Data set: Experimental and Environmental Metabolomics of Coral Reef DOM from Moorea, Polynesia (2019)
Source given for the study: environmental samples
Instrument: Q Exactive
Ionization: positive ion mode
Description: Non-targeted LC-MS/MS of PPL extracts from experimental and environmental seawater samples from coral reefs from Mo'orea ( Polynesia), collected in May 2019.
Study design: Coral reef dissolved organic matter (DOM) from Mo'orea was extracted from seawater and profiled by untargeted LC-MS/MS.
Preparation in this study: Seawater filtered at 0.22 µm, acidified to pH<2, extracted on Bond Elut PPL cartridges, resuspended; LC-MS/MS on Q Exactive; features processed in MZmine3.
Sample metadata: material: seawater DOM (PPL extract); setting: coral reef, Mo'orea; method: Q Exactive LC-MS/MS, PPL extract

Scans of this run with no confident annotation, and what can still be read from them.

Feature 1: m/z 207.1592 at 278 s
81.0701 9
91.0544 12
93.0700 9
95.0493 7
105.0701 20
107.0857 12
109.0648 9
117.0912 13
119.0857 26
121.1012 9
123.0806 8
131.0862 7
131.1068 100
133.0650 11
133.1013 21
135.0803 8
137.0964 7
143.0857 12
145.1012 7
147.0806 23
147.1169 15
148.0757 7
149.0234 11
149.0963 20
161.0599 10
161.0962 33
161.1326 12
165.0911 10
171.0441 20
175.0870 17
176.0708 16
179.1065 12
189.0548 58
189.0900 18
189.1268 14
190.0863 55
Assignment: Likely formula C10H22O4 ([M+H]+, ion C10H23O4+). Much of the strong signal is not assigned to this ion.

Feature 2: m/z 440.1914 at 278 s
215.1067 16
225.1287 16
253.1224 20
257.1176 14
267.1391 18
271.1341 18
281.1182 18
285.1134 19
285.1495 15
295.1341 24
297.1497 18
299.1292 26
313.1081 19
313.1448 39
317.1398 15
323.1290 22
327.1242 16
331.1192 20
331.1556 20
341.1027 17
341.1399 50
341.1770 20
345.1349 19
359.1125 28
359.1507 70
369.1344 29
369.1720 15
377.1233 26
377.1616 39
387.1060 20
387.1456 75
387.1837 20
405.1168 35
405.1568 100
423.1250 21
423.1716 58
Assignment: Likely formula C21H26O9 ([M+NH4]+, ion C21H30NO9+).

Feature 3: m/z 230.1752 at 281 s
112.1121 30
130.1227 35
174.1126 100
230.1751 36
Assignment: [M+H]+ of C12H23NO3, probably Icaridin, CCC(C)OC(=O)N1CCCCC1CCO. Likely class: Piperidines.
Candidates for C12H23NO3 [M+H]+, with the chance of each: Icaridin, CCC(C)OC(=O)N1CCCCC1CCO (0.81); not listed (0.19)
Assigned peaks: 230.1751 precursor; 174.1126 C8H16NO3+; 130.1227 C7H16NO+; 112.1121 C7H14N+

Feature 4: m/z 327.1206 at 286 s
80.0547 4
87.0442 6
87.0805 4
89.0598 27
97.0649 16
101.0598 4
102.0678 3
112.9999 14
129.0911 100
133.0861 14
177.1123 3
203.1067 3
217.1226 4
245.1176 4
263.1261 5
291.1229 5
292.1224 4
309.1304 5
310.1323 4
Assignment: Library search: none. Formula candidates: C17H20NaO5+ (score 0.11, explains 85%). By mass alone: 133.0861 C6H13O3+, 129.0911 C7H13O2+, 97.0649 C6H9O+, 89.0598 C4H9O2+, 87.0442 C4H7O2+.

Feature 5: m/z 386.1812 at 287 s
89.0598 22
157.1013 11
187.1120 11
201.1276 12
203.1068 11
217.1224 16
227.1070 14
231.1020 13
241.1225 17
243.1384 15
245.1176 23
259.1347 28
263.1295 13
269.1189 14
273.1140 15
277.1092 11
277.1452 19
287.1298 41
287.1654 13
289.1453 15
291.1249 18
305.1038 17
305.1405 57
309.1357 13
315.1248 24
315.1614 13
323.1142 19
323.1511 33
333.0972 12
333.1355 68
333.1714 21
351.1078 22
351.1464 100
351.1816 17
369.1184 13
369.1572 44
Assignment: Ion formula C18H28NO8+; adduct and structure open. This scan alone may not settle the call.

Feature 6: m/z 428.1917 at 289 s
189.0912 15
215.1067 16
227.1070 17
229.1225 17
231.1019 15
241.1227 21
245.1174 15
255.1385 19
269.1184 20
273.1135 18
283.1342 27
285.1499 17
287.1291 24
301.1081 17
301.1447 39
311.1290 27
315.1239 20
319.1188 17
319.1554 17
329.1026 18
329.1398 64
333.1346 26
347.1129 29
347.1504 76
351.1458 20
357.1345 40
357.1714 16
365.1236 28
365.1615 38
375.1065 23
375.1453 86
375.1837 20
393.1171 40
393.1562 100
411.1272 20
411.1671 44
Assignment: Likely formula C20H26O9 ([M+NH4]+, ion C20H30NO9+).

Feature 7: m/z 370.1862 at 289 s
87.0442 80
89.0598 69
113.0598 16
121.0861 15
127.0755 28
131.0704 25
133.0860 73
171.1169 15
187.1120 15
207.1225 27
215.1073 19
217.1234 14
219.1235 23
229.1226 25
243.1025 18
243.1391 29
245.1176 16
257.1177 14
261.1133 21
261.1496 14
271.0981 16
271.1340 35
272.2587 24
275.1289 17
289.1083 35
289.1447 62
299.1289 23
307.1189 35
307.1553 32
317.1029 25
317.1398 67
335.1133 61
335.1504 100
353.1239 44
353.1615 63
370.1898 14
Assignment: Likely formula C18H24O7 ([M+NH4]+, ion C18H28NO7+).
Assigned peaks: 370.1898 precursor; 307.1553 C17H23O5+; 307.1189 C16H19O6+; 299.1289 C18H19O4+; 289.1447 C17H21O4+; 289.1083 C16H17O5+; 275.1289 C16H19O4+; 271.1340 C17H19O3+; 261.1496 C16H21O3+; 261.1133 C15H17O4+; 257.1177 C16H17O3+; 245.1176 C15H17O3+; 243.1391 C16H19O2+; 243.1025 C15H15O3+; 229.1226 C15H17O2+; 219.1235 C10H19O5+; 217.1234 C14H17O2+; 207.1225 C9H19O5+; 187.1120 C13H15O+; 171.1169 C13H15+; 133.0860 C6H13O3+; 131.0704 C6H11O3+; 127.0755 C7H11O2+; 121.0861 C5H13O3+; 113.0598 C6H9O2+; 89.0598 C4H9O2+; 87.0442 C4H7O2+

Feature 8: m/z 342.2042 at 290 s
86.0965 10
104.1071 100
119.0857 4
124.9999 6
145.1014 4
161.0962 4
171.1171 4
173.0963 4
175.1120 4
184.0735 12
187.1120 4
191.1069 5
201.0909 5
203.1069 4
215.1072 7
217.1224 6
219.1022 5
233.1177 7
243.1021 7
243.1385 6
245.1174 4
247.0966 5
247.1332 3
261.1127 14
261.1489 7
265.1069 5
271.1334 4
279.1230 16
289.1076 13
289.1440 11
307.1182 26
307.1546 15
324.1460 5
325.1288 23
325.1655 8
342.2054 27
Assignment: Likely metal adduct ion.
